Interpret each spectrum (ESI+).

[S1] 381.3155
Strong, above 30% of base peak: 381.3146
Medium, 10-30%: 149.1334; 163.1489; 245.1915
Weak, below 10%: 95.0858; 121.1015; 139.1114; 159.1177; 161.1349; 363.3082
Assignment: Tentative composition C27H41O+. It comes off at 8.5 min.
Annotated peaks: 95.0858: C7H11+; 121.1015: C9H13+; 139.1114: C9H15O+; 149.1334: C11H17+; 159.1177: C12H15+; 163.1489: C12H19+; 245.1915: C17H25O+; 381.3146: precursor

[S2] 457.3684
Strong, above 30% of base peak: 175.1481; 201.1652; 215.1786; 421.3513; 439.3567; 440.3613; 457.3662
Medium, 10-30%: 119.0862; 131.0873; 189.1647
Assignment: C30H49O3+; most likely C30H48O3 as [M+H]+. No structure assigned. It comes off at 8.5 min.
Annotated peaks: 119.0862: C9H11+; 175.1481: C13H19+; 189.1647: C14H21+; 201.1652: C15H21+; 215.1786: C16H23+; 439.3567: C30H47O2+ (loss of H2O)

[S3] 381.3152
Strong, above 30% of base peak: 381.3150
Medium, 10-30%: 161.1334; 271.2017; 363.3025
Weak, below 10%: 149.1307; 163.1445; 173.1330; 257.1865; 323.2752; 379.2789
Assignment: Tentative composition C27H41O+. It comes off at 8.6 min.
Annotated peaks: 161.1334: C12H17+; 173.1330: C13H17+; 323.2752: C24H35+ (loss of C3H6O); 363.3025: C27H39+ (loss of H2O); 381.3150: precursor

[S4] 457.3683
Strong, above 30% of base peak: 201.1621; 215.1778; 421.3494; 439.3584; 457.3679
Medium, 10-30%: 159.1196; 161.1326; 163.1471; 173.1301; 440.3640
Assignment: Ion formula C30H49O3+; adduct and structure open. This scan alone may not settle the call. It comes off at 8.6 min.

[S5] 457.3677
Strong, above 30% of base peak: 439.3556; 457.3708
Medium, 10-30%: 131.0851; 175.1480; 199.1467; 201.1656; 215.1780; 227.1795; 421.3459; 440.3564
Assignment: C30H49O3+; most likely C30H48O3 as [M+H]+. No structure assigned. It comes off at 8.6 min.
Annotated peaks: 131.0851: C10H11+; 175.1480: C13H19+; 201.1656: C15H21+; 227.1795: C17H23+; 421.3459: C30H45O+ (loss of 2 H2O); 439.3556: C30H47O2+ (loss of H2O); 457.3708: precursor

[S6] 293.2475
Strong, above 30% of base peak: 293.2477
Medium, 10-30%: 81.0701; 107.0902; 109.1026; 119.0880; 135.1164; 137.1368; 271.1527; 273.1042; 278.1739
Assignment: Ion formula C19H33O2+; adduct and structure open. It comes off at 8.6 min.

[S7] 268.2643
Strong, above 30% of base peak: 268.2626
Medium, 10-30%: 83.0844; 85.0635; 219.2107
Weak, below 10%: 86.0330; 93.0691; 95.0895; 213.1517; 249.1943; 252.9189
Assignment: Tentative composition C17H34NO+. It comes off at 8.7 min.

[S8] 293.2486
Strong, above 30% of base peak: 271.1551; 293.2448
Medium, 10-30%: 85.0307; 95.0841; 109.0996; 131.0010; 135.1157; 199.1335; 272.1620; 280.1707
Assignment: Tentative composition C19H33O2+. Much of the strong signal is not assigned to this ion. It comes off at 8.7 min.

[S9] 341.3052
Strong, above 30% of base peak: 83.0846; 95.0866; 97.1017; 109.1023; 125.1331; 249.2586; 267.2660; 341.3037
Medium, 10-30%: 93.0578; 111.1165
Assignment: Ion formula C21H41O3+; adduct and structure open. It comes off at 8.7 min.

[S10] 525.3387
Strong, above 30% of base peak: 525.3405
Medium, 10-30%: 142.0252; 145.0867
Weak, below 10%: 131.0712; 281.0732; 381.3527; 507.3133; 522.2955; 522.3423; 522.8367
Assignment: By mass alone: 131.0712 C6H11O3+. It comes off at 8.7 min.

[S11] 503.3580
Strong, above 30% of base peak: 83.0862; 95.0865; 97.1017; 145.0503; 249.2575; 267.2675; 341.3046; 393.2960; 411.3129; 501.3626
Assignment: Tentative composition C27H51O8+. It comes off at 8.7 min.
Annotated peaks: 83.0862: C6H11+; 95.0865: C7H11+; 97.1017: C7H13+; 145.0503: C6H9O4+; 249.2575: C18H33+; 267.2675: C18H35O+; 341.3046: C21H41O3+; 411.3129: C24H43O5+ (loss of C3H8O3)

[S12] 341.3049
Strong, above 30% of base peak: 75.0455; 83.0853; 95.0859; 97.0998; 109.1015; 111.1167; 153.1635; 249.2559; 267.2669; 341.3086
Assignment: Tentatively (2-heptadec-8-enyl-1,3-dioxolan-4-yl)methanol, CCCCCCCCC=CCCCCCCCC1OCC(CO)O1 or a related isomer (C21H40O3, [M+H]+). It comes off at 8.7 min.

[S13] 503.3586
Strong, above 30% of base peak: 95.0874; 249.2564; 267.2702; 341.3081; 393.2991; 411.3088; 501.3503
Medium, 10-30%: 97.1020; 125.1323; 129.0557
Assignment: A weak lead: MGMG O-18:2, C27H50O8, [M+H]+. It comes off at 8.7 min.
Annotated peaks: 97.1020: C7H13+; 125.1323: C9H17+; 129.0557: C6H9O3+; 249.2564: C18H33+; 267.2702: C18H35O+; 341.3081: C21H41O3+; 393.2991: C24H41O4+; 411.3088: C24H43O5+ (loss of C3H8O3)

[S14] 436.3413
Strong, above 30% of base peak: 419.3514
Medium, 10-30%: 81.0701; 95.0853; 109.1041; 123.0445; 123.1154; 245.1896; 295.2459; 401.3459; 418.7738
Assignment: Tentative composition C26H46NO4+. Much of the strong signal is not assigned to this ion. It comes off at 8.7 min.

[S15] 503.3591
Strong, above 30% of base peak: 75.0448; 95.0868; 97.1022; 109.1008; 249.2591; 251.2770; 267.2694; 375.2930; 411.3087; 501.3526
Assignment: Tentative composition C27H51O8+. It comes off at 8.7 min.
Annotated peaks: 75.0448: C3H7O2+; 95.0868: C7H11+; 97.1022: C7H13+; 109.1008: C8H13+; 249.2591: C18H33+; 267.2694: C18H35O+; 375.2930: C24H39O3+; 411.3087: C24H43O5+ (loss of C3H8O3)

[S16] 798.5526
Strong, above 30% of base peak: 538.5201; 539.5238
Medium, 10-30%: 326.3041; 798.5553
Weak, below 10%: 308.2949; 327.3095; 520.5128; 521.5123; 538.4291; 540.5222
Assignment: A weak lead: PI-Cer 34:0;O3, C40H80NO12P, [M+H]+. It comes off at 8.7 min.
Annotated peaks: 308.2949: C20H38NO+; 326.3041: C20H40NO2+; 520.5128: C34H66NO2+; 521.5123: C38H65+; 538.5201: C34H68NO3+; 798.5553: precursor

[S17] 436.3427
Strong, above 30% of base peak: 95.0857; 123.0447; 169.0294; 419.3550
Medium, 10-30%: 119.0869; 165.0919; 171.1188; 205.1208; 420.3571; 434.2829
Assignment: Tentative composition C26H46NO4+. Much of the strong signal is not assigned to this ion. It comes off at 8.7 min.

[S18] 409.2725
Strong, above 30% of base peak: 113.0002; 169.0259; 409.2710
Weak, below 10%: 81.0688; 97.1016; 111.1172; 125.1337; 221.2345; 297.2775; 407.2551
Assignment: Tentative composition C20H42O6P+. It comes off at 8.7 min.
Annotated peaks: 81.0688: C6H9+; 97.1016: C7H13+; 111.1172: C8H15+; 113.0002: CH6O4P+; 125.1337: C9H17+; 169.0259: C4H10O5P+; 297.2775: C19H37O2+; 409.2710: precursor
Ranked candidates for C20H41O6P [M+H]+: 16% CCCCCCCCCCCCCCCC1OCC(COP(=O)(O)OC)O1 (in silico); 84% other

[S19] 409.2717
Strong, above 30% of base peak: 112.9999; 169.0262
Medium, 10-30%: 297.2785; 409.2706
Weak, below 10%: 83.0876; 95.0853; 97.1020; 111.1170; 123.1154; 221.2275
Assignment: Tentative composition C20H42O6P+. It comes off at 8.8 min.
Annotated peaks: 97.1020: C7H13+; 112.9999: CH6O4P+; 169.0262: C4H10O5P+; 221.2275: C16H29+; 297.2785: C19H37O2+; 409.2706: precursor
Ranked candidates for C20H41O6P [M+H]+: 16% CCCCCCCCCCCCCCCC1OCC(COP(=O)(O)OC)O1 (in silico); 84% other

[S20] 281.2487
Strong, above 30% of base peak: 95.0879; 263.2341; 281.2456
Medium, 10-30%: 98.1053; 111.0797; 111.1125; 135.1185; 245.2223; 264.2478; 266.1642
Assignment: Tentative composition C18H33O2+. Much of the strong signal is not assigned to this ion. It comes off at 8.8 min.

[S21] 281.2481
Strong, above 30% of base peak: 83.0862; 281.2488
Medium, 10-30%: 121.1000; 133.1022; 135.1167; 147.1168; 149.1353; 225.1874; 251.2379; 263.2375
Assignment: Ion formula C18H33O2+; adduct and structure open. It comes off at 8.8 min.

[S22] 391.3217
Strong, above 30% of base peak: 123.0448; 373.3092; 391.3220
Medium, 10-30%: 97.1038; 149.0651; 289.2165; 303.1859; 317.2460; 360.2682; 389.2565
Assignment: Tentative composition C25H43O3+. It comes off at 8.9 min.

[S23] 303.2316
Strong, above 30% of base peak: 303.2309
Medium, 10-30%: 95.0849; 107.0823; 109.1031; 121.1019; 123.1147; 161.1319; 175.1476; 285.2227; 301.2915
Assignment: Ion formula C20H31O2+; adduct and structure open. It comes off at 8.9 min.

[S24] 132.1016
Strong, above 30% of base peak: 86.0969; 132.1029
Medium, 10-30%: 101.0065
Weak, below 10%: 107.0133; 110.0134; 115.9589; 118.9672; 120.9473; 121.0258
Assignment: C6H14NO2+; most likely C6H13NO2 as [M+H]+. No structure assigned. It comes off at 8.9 min.

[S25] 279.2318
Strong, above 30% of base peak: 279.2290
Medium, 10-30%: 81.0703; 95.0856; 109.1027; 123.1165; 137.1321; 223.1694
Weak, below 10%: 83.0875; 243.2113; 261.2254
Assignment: Neutral losses: 2 H2O to 243.2113, C4H8 to 223.1694. By mass alone: 95.0856 C7H11+, 81.0703 C6H9+. It comes off at 8.9 min.

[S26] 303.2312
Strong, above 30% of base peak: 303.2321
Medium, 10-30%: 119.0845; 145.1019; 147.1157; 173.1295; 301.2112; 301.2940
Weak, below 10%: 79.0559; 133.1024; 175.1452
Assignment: Ion formula C20H31O2+; adduct and structure open. It comes off at 8.9 min.

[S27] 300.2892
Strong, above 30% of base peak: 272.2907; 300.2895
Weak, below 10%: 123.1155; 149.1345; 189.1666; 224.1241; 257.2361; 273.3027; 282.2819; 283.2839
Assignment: Tentative composition C18H38NO2+. It comes off at 8.9 min.

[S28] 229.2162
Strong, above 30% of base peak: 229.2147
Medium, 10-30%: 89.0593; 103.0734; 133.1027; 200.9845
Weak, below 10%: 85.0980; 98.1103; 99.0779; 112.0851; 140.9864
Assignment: C14H29O2+; most likely C14H28O2 as [M+H]+. No structure assigned. It comes off at 8.9 min.

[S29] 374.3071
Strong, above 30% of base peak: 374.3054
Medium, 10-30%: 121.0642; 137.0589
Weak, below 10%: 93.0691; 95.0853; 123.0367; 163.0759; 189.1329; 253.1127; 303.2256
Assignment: Ion formula C24H40NO2+; adduct and structure open. This scan alone may not settle the call. It comes off at 8.9 min.

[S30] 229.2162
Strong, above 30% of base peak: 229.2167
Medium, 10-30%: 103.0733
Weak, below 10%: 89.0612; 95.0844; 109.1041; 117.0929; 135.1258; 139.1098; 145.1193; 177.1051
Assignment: C14H29O2+; most likely C14H28O2 as [M+H]+. No structure assigned. It comes off at 8.9 min.

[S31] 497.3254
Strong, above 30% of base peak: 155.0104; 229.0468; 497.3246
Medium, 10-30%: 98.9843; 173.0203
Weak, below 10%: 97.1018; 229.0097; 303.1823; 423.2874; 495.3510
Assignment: Likely the lipid LPG O-18:1 (C24H49O8P, [M+H]+). It comes off at 9.0 min.
Annotated peaks: 97.1018: C7H13+; 98.9843: H4O4P+; 155.0104: C3H8O5P+; 173.0203: C3H10O6P+; 229.0468: C6H14O7P+; 423.2874: C21H44O6P+ (loss of C3H6O2); 497.3246: precursor

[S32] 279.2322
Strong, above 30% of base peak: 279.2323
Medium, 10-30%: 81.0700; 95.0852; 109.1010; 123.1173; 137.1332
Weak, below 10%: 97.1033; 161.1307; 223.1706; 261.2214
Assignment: Ion formula C18H31O2+; adduct and structure open. Likely class: Fatty Acyls. It comes off at 9.0 min.
Annotated peaks: 81.0700: C6H9+; 95.0852: C7H11+; 109.1010: C8H13+; 123.1173: C9H15+; 137.1332: C10H17+; 223.1706: C14H23O2+ (loss of C4H8); 261.2214: C18H29O+ (loss of H2O); 279.2323: precursor

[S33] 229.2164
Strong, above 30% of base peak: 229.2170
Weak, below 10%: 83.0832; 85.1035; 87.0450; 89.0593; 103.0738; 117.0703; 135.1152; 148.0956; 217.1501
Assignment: Ion formula C14H29O2+; adduct and structure open. It comes off at 9.0 min.

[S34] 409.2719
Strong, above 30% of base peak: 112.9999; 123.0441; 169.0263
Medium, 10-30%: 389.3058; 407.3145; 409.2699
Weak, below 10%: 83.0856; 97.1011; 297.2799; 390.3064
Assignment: C20H42O6P+; most likely C20H41O6P as [M+H]+. No structure assigned. This scan alone may not settle the call. It comes off at 9.0 min.
Annotated peaks: 83.0856: C6H11+; 97.1011: C7H13+; 112.9999: CH6O4P+; 123.0441: C7H7O2+; 169.0263: C4H10O5P+; 297.2799: C19H37O2+; 409.2699: precursor
Ranked candidates for C20H41O6P [M+H]+: 14% CCCCCCCCCCCCCCCC1OCC(COP(=O)(O)OC)O1 (in silico); 86% other

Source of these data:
Species: Mus musculus
MS platform: maXis
Treatment: saline, Streptococcus
Material: cecum
Project: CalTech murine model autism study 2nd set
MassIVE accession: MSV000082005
